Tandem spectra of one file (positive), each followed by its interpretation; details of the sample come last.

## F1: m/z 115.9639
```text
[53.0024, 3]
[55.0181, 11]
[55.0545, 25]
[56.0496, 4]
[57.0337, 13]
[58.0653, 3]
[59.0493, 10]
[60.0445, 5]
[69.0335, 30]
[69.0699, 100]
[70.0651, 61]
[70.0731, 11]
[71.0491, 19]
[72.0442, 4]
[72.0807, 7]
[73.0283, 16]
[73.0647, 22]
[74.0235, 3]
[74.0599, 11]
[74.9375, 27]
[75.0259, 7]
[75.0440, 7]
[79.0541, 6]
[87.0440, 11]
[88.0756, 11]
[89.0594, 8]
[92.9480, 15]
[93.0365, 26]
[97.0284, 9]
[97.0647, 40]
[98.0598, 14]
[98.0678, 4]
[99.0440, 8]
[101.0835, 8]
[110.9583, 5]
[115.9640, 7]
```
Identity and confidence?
Unassigned. tR 12 s.

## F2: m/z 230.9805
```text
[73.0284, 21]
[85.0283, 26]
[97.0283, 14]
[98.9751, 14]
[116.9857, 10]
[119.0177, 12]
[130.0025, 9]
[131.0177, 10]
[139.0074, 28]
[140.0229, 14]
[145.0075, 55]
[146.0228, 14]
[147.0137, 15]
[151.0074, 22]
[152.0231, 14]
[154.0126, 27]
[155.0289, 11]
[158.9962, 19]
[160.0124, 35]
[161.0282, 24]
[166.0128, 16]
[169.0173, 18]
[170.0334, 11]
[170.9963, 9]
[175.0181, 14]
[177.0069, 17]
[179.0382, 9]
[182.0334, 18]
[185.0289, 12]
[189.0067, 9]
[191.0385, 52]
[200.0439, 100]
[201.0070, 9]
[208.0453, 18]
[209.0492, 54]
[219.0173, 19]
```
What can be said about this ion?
Low-mass fragments fit 166.0128 C7H4NO4+, 73.0284 C3H5O2+. tR 15 s.

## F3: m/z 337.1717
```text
[60.0558, 9]
[70.0651, 34] C4H8N+
[84.0808, 4] C5H10N+
[85.0283, 5] C4H5O2+
[112.0869, 17] C5H10N3+
[114.0550, 4] C5H8NO2+
[114.1026, 12] C5H12N3+
[116.0705, 5] C5H10NO2+
[122.9244, 69]
[128.0705, 4] C6H10NO2+
[130.0974, 4] C5H12N3O+
[139.9145, 5]
[158.0922, 6] C6H12N3O2+
[159.0763, 7] C6H11N2O3+
[173.1394, 8] C7H17N4O+
[175.1189, 14] C6H15N4O2+
[176.1030, 4] C6H14N3O3+
[180.0863, 4] C6H14NO5+
[198.1115, 5] C10H16NO3+
[206.1043, 6]
[217.0183, 12]
[231.0016, 15]
[237.0867, 15] C11H13N2O4+
[242.1012, 5] C11H16NO5+
[243.0019, 14]
[249.0117, 5]
[252.8823, 5]
[254.1132, 8] C11H16N3O4+
[257.1607, 11] C11H21N4O3+
[260.1119, 5] C11H18NO6+
[273.0125, 5]
[285.1075, 4]
[291.0248, 5]
[303.1187, 5]
[319.1600, 7] C12H23N4O6+
[337.1715, 100] precursor
```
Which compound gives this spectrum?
C12H25N4O7+; most likely C12H24N4O7 as [M+H]+. No structure assigned. This scan alone may not settle the call. tR 15 s.

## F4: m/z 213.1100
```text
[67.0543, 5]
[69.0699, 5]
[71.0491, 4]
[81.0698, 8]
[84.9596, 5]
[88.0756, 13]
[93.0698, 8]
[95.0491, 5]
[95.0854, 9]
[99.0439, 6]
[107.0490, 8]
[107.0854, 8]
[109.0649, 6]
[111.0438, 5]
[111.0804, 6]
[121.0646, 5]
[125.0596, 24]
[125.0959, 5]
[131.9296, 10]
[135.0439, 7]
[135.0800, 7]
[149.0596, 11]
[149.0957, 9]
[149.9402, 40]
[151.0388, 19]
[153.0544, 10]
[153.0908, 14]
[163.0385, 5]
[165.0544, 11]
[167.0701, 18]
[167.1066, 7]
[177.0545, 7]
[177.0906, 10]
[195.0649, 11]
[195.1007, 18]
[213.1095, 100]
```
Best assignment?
Ion formula probably C9H18NaO4+. This spectrum alone may not be enough to confirm it. tR 56 s.

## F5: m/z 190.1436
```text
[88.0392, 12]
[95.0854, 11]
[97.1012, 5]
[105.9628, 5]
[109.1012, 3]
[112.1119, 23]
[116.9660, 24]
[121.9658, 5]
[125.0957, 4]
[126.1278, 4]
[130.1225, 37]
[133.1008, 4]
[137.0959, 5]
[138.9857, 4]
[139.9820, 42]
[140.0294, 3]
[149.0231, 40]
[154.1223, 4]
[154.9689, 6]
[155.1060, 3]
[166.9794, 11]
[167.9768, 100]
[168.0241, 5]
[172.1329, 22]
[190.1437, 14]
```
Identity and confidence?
C9H20NO3+; most likely C9H19NO3 as [M+H]+. No structure assigned. Some main peaks are unassigned, so the spectrum may be mixed. tR 100 s.

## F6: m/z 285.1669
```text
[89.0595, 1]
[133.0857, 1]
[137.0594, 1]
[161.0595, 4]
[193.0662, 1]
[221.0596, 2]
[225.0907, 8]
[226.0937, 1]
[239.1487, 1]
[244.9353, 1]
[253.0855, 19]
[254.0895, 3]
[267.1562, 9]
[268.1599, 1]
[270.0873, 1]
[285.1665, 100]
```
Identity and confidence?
Neutral losses: H2O to 267.1562. Low-mass fragments fit 89.0595 C4H9O2+. tR 103 s.

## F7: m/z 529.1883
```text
[104.0090, 1]
[127.0363, 1]
[137.0597, 4] C8H9O2+
[140.0682, 1]
[165.2083, 1]
[167.0701, 3] C9H11O3+
[169.0467, 1]
[229.0684, 1] C8H14NaO6+
[234.0863, 9] C11H15NaO4+•
[234.1076, 1]
[235.0931, 4] C11H16NaO4+
[260.2688, 1]
[317.0840, 20] C11H18NaO9+
[318.0868, 1]
[367.0783, 6]
[397.1450, 3] C17H26NaO9+
[499.1808, 1]
[529.1893, 100] precursor
```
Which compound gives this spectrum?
C22H34NaO13+; most likely C22H34O13 as [M+Na]+. No structure assigned. tR 125 s.

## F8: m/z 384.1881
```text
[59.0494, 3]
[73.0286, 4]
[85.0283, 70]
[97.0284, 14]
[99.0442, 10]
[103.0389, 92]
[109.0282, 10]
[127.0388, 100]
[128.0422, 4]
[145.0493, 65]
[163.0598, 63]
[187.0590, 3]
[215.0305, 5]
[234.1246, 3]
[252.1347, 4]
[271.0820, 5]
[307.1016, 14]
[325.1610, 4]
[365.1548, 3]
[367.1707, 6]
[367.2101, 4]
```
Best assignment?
Low-mass fragments fit 163.0598 C6H11O5+, 145.0493 C6H9O4+, 127.0388 C6H7O3+, 109.0282 C6H5O2+, 103.0389 C4H7O3+, 99.0442 C5H7O2+, 97.0284 C5H5O2+, 85.0283 C4H5O2+. Possible markers: 163.0598 (hexose oxonium). tR 126 s.

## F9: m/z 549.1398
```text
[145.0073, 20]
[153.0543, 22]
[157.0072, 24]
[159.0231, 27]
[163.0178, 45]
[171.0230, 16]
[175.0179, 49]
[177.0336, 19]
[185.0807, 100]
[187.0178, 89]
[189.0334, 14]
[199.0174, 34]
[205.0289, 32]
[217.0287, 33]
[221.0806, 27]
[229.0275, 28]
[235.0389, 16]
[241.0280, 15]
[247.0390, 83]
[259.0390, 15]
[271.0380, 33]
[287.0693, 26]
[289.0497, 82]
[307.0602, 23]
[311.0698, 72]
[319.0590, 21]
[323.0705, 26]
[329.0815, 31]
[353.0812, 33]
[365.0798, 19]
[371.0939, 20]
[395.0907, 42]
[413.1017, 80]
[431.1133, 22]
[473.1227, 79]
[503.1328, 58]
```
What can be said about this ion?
Tentative formulas, best first: C29H25O11+ (score 0.39, explains 96%). Low-mass fragments fit 153.0543 C8H9O3+. tR 137 s.

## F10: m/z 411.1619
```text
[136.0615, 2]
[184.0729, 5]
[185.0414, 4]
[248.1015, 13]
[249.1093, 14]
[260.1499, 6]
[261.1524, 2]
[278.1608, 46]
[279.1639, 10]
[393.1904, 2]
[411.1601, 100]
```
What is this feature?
C18H28NaO9+; most likely C18H28O9 as [M+Na]+. No structure assigned. tR 164 s.

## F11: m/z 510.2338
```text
[85.0283, 8] C4H5O2+
[137.0231, 4]
[137.0599, 6] C8H9O2+
[151.0388, 19] C8H7O3+
[151.1117, 4] C10H15O+
[163.0385, 3]
[163.0753, 3]
[167.0698, 6] C9H11O3+
[181.0493, 21] C9H9O4+
[184.0737, 3]
[199.0751, 5] C13H11O2+
[211.0750, 29] C14H11O2+
[212.0781, 3]
[225.0910, 6] C15H13O2+
[235.0751, 12] C16H11O2+
[237.0909, 30] C16H13O2+
[238.0942, 5]
[249.0904, 12] C17H13O2+
[249.1281, 6]
[251.1056, 4] C17H15O2+
[253.0855, 38] C16H13O3+
[253.1219, 14] C17H17O2+
[254.0896, 3]
[259.1119, 12] C19H15O+
[267.1355, 7]
[277.1219, 78] C19H17O2+
[278.1257, 9]
[295.1325, 100]
[296.1360, 11]
[312.0942, 3]
[312.1305, 7]
[313.1429, 43] C19H21O4+
[314.1470, 4]
[329.1037, 7]
[330.1055, 14]
[331.1086, 8]
```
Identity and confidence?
C25H36NO10+; most likely C25H32O10 as [M+NH4]+. No structure assigned. tR 189 s.

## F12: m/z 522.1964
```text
[175.1479, 5] C13H19+
[237.0905, 7] C16H13O2+
[279.1013, 14] C18H15O3+
[297.1116, 100] C18H17O4+
[298.1151, 11]
[343.1172, 6] C19H19O6+
```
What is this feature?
Ion formula probably C25H32NO11+. tR 197 s.

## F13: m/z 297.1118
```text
[71.0491, 4] C4H7O+
[99.0439, 4]
[99.0804, 3]
[107.0490, 19] C7H7O+
[109.0648, 4] C7H9O+
[111.0803, 5] C7H11O+
[131.0491, 19] C9H7O+
[132.0572, 9]
[133.0647, 32] C9H9O+
[153.0909, 3]
[159.0803, 3]
[177.0908, 5] C11H13O2+
[199.0752, 7] C13H11O2+
[211.0753, 12] C14H11O2+
[212.0789, 3]
[219.0805, 4] C16H11O+
[225.0921, 4]
[237.0907, 100] C16H13O2+
[238.0940, 11]
[251.1063, 6] C17H15O2+
[278.1252, 4]
[279.1001, 39]
[279.1360, 26]
[280.1037, 4]
[297.1102, 33] precursor
```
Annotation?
Ion formula probably C18H17O4+. tR 197 s.

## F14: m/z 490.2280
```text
[69.0335, 4]
[85.0283, 64] C4H5O2+
[97.0283, 11] C5H5O2+
[99.0440, 10] C5H7O2+
[103.0389, 86] C4H7O3+
[107.0490, 5] C7H7O+
[109.0283, 9] C6H5O2+
[127.0388, 100] C6H7O3+
[128.0421, 3]
[145.0493, 76] C6H9O4+
[163.0599, 73] C6H11O5+
[187.0599, 8] C8H11O5+
[205.0704, 6] C8H13O6+
[247.0809, 6] C10H15O7+
[257.1164, 4] C16H17O3+
[271.0809, 6] C12H15O7+
[275.1277, 3]
[289.0913, 7] C12H17O8+
[307.1018, 18] C12H19O9+
```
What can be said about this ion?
Tentatively CC(CCc1ccc(O)cc1)OC1OC(COC(=O)CC(C)(O)CC(=O)O)C(O)C(O)C1O or a related isomer (C22H32O11, [M+NH4]+). tR 198 s.
Chance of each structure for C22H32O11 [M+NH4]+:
CC(CCc1ccc(O)cc1)OC1OC(COC(=O)CC(C)(O)CC(=O)O)C(O)C(O)C1O, p=24%
none of these, p=76%

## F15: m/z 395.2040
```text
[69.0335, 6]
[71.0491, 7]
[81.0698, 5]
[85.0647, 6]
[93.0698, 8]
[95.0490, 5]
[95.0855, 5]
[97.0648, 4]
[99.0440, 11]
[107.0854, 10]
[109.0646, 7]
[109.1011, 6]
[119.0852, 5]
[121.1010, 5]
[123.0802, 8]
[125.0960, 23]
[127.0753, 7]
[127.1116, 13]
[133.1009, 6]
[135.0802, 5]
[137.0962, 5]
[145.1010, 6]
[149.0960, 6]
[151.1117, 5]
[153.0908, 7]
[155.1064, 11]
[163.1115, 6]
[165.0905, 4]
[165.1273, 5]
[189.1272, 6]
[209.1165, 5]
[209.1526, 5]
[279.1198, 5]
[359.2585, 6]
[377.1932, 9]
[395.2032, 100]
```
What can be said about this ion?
Tentative formulas, best first: C19H32NaO7+ (score 0.49, explains 96%). Neutral losses: H2O to 377.1932. Low-mass fragments fit 165.1273 C11H17O+, 163.1115 C11H15O+, 155.1064 C9H15O2+, 153.0908 C9H13O2+, 151.1117 C10H15O+, 149.0960 C10H13O+, 145.1010 C11H13+, 137.0962 C9H13O+, 135.0802 C9H11O+, 133.1009 C10H13+, 127.1116 C8H15O+, 127.0753 C7H11O2+, 123.0802 C8H11O+, 119.0852 C9H11+, 109.1011 C8H13+, 109.0646 C7H9O+, 107.0854 C8H11+, 99.0440 C5H7O2+, 97.0648 C6H9O+, 95.0855 C7H11+, 95.0490 C6H7O+, 93.0698 C7H9+, 85.0647 C5H9O+, 81.0698 C6H9+, 71.0491 C4H7O+, 69.0335 C4H5O+. tR 221 s.

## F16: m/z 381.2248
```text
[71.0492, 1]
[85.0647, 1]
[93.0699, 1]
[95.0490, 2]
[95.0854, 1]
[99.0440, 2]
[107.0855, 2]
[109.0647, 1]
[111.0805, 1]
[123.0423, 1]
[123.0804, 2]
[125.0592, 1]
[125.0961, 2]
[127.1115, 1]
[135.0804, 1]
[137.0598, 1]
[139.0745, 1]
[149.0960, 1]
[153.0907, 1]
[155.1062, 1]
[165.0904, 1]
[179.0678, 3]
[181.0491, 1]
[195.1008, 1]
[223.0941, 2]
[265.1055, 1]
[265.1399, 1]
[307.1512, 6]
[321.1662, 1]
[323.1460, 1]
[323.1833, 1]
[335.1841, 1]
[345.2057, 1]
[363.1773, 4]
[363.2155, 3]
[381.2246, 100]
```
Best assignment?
Neutral losses: C2H6O to 335.1841. Low-mass fragments fit 155.1062 C9H15O2+, 149.0960 C10H13O+, 137.0598 C8H9O2+, 135.0804 C9H11O+, 127.1115 C8H15O+, 125.0592 C7H9O2+, 123.0804 C8H11O+, 111.0805 C7H11O+, 109.0647 C7H9O+, 107.0855 C8H11+, 99.0440 C5H7O2+, 95.0854 C7H11+, 95.0490 C6H7O+, 93.0699 C7H9+, 85.0647 C5H9O+, 71.0492 C4H7O+. tR 224 s.

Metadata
Source given for the study: built environment
Mass spectrometer: Q Exactive
This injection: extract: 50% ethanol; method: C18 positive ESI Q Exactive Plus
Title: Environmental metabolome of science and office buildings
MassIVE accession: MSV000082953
